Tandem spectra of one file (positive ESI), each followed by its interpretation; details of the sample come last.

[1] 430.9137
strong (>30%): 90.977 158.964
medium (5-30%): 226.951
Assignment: Reads as salt cluster ion (C6H6O12Na7+). Estimated probability 0.84. RT = 6.3 min

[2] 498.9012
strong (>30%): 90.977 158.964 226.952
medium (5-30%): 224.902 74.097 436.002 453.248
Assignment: Reads as salt cluster ion (C7H3O10F6Na6+). Estimated probability 0.96. RT = 6.1 min

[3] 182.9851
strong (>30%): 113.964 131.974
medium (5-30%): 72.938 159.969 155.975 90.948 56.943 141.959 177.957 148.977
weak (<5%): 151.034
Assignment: Reads as inorganic or metal-containing ion. Estimated probability 0.80. RT = 5.8 min

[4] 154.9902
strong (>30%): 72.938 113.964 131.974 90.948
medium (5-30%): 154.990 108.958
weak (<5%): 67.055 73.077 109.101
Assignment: Reads as inorganic or metal-containing ion. Estimated probability 0.80. RT = 5.8 min

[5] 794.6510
strong (>30%): 104.107 [C5H14NO+] 794.652 [C47H88NO8+ (precursor)]
medium (5-30%): 132.102 [C6H14NO2+] 60.081 [C3H10N+] 86.097 [C5H12N+] 303.339 178.108 [C7H16NO4+]
weak (<5%): 720.634 344.946 623.098 93.032 68.934 66.883
Assignment: Best ion formula, uncertain: C47H88NO8+. Estimated probability 0.67. RT = 6.0 min

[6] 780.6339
strong (>30%): 104.107 [C5H14NO+] 780.634 [C46H86NO8+ (precursor)]
medium (5-30%): 218.055 132.102 [C6H14NO2+] 218.082 [C12H12NO3+] 60.082 [C3H10N+] 73.029 [C3H5O2+] 86.097 [C5H12N+]
weak (<5%): 303.345 176.893 203.177 92.098
Assignment: Likely formula C46H86NO8 ([M]+, ion C46H86NO8+). Likely class: Glycerolipids. Estimated probability 0.87. RT = 6.0 min

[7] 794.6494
strong (>30%): 104.107 [C5H14NO+] 794.654 [C47H88NO8+ (precursor)]
medium (5-30%): 132.102 [C6H14NO2+] 60.081 [C3H10N+] 73.029 [C3H5O2+] 224.911 86.097 [C5H12N+] 90.977
weak (<5%): 80.973 416.077 512.392 412.045 191.189 93.861
Assignment: Best ion formula, uncertain: C47H88NO8+. Estimated probability 0.67. RT = 6.2 min

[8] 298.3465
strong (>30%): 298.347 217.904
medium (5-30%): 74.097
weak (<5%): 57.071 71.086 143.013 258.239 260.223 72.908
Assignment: Composition C20H44N+; not identified further. RT = 6.3 min

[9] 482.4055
strong (>30%): 89.060 217.794 133.086
medium (5-30%): 177.112 283.175 [C12H27O7+ (C13H29N lost)] 303.341 57.071 [C4H9+]
weak (<5%): 71.086 [C5H11+] 74.097 220.198 411.236 153.874
Assignment: Likely formula C25H52O7 ([M+NH4]+, ion C25H56NO7+). Likely class: Organooxygen compounds. Estimated probability 0.89. RT = 6.0 min.
Ranked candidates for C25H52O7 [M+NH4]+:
0.21 CCCCCCCCCCCCCOCCOCCOCCOCCOCCOCCO
0.12 CCCCCCCCCCCC(C)OCCOCCOCCOCCOCCOCCO (in silico)
0.03 CC(C)CCCCCCCCCCOCCOCCOCCOCCOCCOCCO
0.64 not listed

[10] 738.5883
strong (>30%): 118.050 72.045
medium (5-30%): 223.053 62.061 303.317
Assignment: By mass alone: 118.050 C4H8NO3+, 72.045 C3H6NO+. Formula: undetermined. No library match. RT = 6.0 min

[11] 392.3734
strong (>30%): 74.097 218.239
medium (5-30%): 80.948 57.070 [C4H9+] 303.340
weak (<5%): 113.154 80.112 73.043
Assignment: Best ion formula, uncertain: C22H50NO4+. Likely class: Organooxygen compounds. This scan alone may not settle the call. Estimated probability 0.87. RT = 6.1 min

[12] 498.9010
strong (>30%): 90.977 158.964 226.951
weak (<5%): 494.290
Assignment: Reads as salt cluster ion (C7H3O10F6Na6+). Estimated probability 0.96. RT = 6.2 min

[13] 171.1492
strong (>30%): 89.071 [C3H9N2O+ (C6H10 lost)] 171.149 [C9H19N2O+ (precursor)] 72.045 [C3H6NO+ (C6H13N lost)]
medium (5-30%): 83.086 [C6H11+ (C3H8N2O lost)] 100.112 [C6H14N+ (C3H5NO lost)] 55.055 [C4H7+ (C5H12N2O lost)]
weak (<5%): 97.915 113.863
Assignment: Likely formula C9H18N2O ([M+H]+, ion C9H19N2O+). Estimated probability 0.89. RT = 6.1 min.
Ranked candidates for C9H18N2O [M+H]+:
0.28 3-Cyclohexyl-1,1-dimethylurea, CN(C)C(=O)NC1CCCCC1
0.72 not listed

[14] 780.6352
strong (>30%): 104.107 [C5H14NO+] 780.634 [C46H86NO8+ (precursor)]
medium (5-30%): 132.102 [C6H14NO2+] 224.873 60.081 [C3H10N+] 73.029 [C3H5O2+] 404.487 701.701 86.097 [C5H12N+]
weak (<5%): 103.999 [C2H2NO4+] 311.267 303.282 86.988 224.896
Assignment: Likely formula C46H86NO8 ([M]+, ion C46H86NO8+). Likely class: Glycerolipids. Estimated probability 0.88. RT = 5.9 min

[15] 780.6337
strong (>30%): 104.107 [C5H14NO+] 780.636 [C46H86NO8+ (precursor)]
medium (5-30%): 217.977 132.102 [C6H14NO2+] 60.081 [C3H10N+] 73.029 [C3H5O2+]
weak (<5%): 86.097 [C5H12N+] 178.108 [C7H16NO4+] 303.324 173.072 299.713
Assignment: Likely formula C46H86NO8 ([M]+, ion C46H86NO8+). Likely class: Glycerolipids. Estimated probability 0.88. RT = 6.2 min

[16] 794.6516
strong (>30%): 104.107 [C5H14NO+] 794.649 [C47H88NO8+ (precursor)] 218.251
medium (5-30%): 132.102 [C6H14NO2+] 73.029 [C3H5O2+] 60.081 [C3H10N+] 303.337 86.097 [C5H12N+]
weak (<5%): 178.107 [C7H16NO4+] 79.890 694.666 237.784 340.942
Assignment: Best ion formula, uncertain: C47H88NO8+. Estimated probability 0.67. RT = 6.1 min

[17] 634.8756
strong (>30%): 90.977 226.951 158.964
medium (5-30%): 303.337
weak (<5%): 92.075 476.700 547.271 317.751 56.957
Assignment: Reads as inorganic or metal-containing ion. Estimated probability 0.80. RT = 6.2 min

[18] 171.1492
strong (>30%): 89.071 [C3H9N2O+ (C6H10 lost)] 72.045 [C3H6NO+ (C6H13N lost)] 171.149 [C9H19N2O+ (precursor)]
medium (5-30%): 83.086 [C6H11+ (C3H8N2O lost)] 55.055 [C4H7+ (C5H12N2O lost)] 100.112 [C6H14N+ (C3H5NO lost)]
weak (<5%): 92.049 117.943 69.071
Assignment: Likely formula C9H18N2O ([M+H]+, ion C9H19N2O+). Estimated probability 0.90. RT = 6.1 min.
Ranked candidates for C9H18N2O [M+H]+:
0.28 3-Cyclohexyl-1,1-dimethylurea, CN(C)C(=O)NC1CCCCC1
0.72 not listed

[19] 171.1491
strong (>30%): 89.071 [C3H9N2O+ (C6H10 lost)] 72.045 [C3H6NO+ (C6H13N lost)] 171.149 [C9H19N2O+ (precursor)]
medium (5-30%): 83.086 [C6H11+ (C3H8N2O lost)] 100.112 [C6H14N+ (C3H5NO lost)] 55.055 [C4H7+ (C5H12N2O lost)] 92.050 [C6H6N+ (C3H13NO lost)]
Assignment: Likely formula C9H18N2O ([M+H]+, ion C9H19N2O+). Estimated probability 0.90. RT = 6.2 min.
Ranked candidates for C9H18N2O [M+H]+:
0.28 3-Cyclohexyl-1,1-dimethylurea, CN(C)C(=O)NC1CCCCC1
0.72 not listed

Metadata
Organism or sample type: Escherichia coli
Instrument: Q Exactive HF
Preparation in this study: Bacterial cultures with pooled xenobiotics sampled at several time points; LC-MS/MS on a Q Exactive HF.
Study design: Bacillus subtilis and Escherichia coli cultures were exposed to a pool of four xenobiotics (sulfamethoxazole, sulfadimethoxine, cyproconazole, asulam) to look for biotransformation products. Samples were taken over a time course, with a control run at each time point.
Method: Q Exactive HF
Time: time point 1
Treatment: control (no xenobiotics)
Dataset: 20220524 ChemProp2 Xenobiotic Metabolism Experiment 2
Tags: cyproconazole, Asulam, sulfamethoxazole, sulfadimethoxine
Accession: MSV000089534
